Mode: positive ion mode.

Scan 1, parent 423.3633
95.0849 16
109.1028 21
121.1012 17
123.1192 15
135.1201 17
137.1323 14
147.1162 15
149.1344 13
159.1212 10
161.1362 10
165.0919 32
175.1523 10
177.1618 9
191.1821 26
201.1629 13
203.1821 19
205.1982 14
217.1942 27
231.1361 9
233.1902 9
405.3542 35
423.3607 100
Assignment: Ion formula probably C30H47O+. A better scan would help confirm this. RT = 15.2 min

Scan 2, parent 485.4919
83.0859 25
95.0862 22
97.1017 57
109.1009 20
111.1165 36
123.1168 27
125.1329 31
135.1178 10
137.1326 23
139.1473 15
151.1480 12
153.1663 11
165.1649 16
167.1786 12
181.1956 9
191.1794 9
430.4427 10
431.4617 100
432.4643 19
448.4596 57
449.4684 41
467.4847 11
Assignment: Likely formula C31H64O3 ([M+H]+, ion C31H65O3+). RT = 15.2 min.
Peaks:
  83.0859 = C6H11+
  95.0862 = C7H11+
  97.1017 = C7H13+
  109.1009 = C8H13+
  111.1165 = C8H15+
  125.1329 = C9H17+
  137.1326 = C10H17+
  139.1473 = C10H19+
  151.1480 = C11H19+
  167.1786 = C12H23+
  181.1956 = C13H25+
  191.1794 = C14H23+
  431.4617 = C31H59+ (3 H2O lost)

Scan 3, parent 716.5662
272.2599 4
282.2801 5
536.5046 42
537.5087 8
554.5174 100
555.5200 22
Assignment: Ion formula probably C40H78NO9+. This spectrum alone may not be enough to confirm it. RT = 15.3 min

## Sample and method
Source given for the study: eudicotyledons
Mass spectrometer: Maxis II q-TOF
Preparation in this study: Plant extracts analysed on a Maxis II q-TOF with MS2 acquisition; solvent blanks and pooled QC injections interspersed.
Project: Various plant parts
Repository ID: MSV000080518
